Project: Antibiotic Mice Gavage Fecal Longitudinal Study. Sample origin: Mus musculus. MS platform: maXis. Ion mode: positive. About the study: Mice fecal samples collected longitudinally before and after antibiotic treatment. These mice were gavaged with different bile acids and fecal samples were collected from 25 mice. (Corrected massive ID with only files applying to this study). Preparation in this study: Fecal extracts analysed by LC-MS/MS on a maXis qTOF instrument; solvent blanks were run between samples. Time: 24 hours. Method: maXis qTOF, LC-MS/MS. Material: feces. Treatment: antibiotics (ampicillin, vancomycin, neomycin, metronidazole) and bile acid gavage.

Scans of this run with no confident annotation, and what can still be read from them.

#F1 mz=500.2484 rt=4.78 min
141.021  8
151.075  100 = C9H11O2+
152.077  6
159.116  6 = C12H15+
163.078  6
175.077  17
177.057  4
177.092  5
191.106  22 = C12H15O2+
271.174  15
289.177  8
-> Best ion formula, uncertain: C24H38NO10+. This scan alone may not settle the call.

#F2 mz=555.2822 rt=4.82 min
103.054  4 = C8H7+
116.071  19 = C5H10NO2+
120.080  38 = C8H10N+
121.085  7
126.024  5
134.061  5 = C8H8NO+
148.004  5
161.134  6
162.055  100 = C9H8NO2+
163.057  5
177.055  6
180.064  6
211.144  5 = C11H19N2O2+
219.148  6 = C13H19N2O+
227.104  5
231.112  59 = C13H15N2O2+
232.110  6
247.142  10
263.138  17 = C14H19N2O3+
275.138  8 = C15H19N2O3+
457.320  4
-> Ion C29H39N4O7+, likely [M+H]+ of C29H38N4O7; structure open.
Candidates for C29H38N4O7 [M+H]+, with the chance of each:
  CC(C)CC(N)C(=O)NC(C(=O)NC(Cc1ccccc1)C(=O)N1CCCC1C(=O)O)C(O)c1ccc(O)cc1 (in silico), p=0.14
  CC(C)CC(NC(=O)C(N)C(O)c1ccc(O)cc1)C(=O)NC(Cc1ccccc1)C(=O)N1CCCC1C(=O)O (in silico), p=0.03
  not listed, p=0.83

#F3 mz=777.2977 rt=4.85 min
177.053  10
207.062  4
241.133  5 = C15H17N2O+
255.124  5 = C14H15N4O+
285.123  8 = C16H17N2O3+
299.087  4 = C12H15N2O7+
299.138  100 = C17H19N2O3+
300.141  21
301.119  5 = C16H17N2O4+
303.131  23 = C13H21NO7+•
457.163  4 = C28H25O6+
475.172  88 = C23H27N2O9+
476.174  24
477.189  8
601.266  4 = C33H37N4O7+
-> Ion C39H45N4O13+, likely [M+H]+ of C39H44N4O13; structure open.

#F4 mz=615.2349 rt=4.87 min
145.027  17 = C9H5O2+
165.092  6 = C10H13O2+
177.055  100 = C10H9O3+
178.061  11
246.112  16 = C14H16NO3+
359.196  8 = C20H27N2O4+
439.183  15
440.191  5
468.259  5
-> Best ion formula, uncertain: C34H35N2O9+.

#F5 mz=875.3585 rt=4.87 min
167.070  14 = C9H11O3+
177.055  100 = C10H9O3+
178.058  6
181.052  5
207.064  7 = C11H11O4+
265.152  6
291.134  84 = C15H19N2O4+
292.142  12 = C15H20N2O4+•
351.090  11
417.155  10
418.150  7 = C21H24NO8+
439.181  13
565.203  11 = C26H33N2O12+
593.208  24 = C28H35NO13+•
594.195  5 = C31H32NO11+
681.304  14 = C41H45O9+
857.339  8
-> Best ion formula, uncertain: C46H55N2O15+.

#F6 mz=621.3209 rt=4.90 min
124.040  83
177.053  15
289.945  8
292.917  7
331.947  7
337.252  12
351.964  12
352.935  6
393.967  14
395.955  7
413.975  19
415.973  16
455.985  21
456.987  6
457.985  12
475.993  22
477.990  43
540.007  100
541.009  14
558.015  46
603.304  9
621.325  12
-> Best ion formula, uncertain: C29H45N6O9+. This scan alone may not settle the call. Much of the strong signal is not assigned to this ion.

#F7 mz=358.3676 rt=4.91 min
91.059  2
105.067  2
121.101  2 = C9H13+
133.100  2
135.118  2
184.204  16
200.198  7
202.216  32 = C12H28NO+
203.219  3
358.367  100 = C22H48NO2+ (precursor)
-> Ion C22H48NO2+, likely [M]+ of C22H48NO2; structure open. This scan alone may not settle the call.
Candidates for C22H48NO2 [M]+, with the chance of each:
  C[N+](C)(CCCCCCCCCCO)CCCCCCCCCCO (in silico), p=0.17
  not listed, p=0.83

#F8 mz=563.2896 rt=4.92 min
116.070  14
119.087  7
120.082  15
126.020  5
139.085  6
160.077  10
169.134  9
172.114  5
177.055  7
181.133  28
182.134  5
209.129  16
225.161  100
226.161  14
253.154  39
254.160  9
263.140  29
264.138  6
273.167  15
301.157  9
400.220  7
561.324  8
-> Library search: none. No confident formula. Low-mass fragments fit 169.134 C9H17N2O+, 116.070 C5H10NO2+.
